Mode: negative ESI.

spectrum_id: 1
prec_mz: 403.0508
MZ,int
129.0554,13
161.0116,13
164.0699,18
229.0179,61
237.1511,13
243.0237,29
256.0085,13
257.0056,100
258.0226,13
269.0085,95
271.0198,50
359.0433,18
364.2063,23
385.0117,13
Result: No confident match or formula.

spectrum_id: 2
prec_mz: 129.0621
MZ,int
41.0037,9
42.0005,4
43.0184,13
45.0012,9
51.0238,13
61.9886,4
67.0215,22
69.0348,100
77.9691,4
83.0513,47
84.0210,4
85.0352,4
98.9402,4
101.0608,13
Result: Unassigned.

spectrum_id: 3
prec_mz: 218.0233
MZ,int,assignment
79.9583,22,
80.9655,100,HO3S-
106.9825,5,C2H3O3S-
129.0552,5,
133.9898,23,
190.0188,9,
Result: Ion C6H8N3O4S-, likely [M-H]- of C6H9N3O4S; structure open.

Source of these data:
Organism or sample type: Haliotis discus hannai
MS platform: ABI Sciex 5600 TripleTOF
Acclimation: 30 °C for 62 days
Treatment: 31 °C acute heat for 3 hours
Method: negative ion mode, HILIC
Material: hepatopancreas
This injection: chromatography: HILIC; Acquity UPLC BEH Amide (100 x 2.1mm, 1.7µm); heat exposure: group H exposure to 31°C for 3hours
Project: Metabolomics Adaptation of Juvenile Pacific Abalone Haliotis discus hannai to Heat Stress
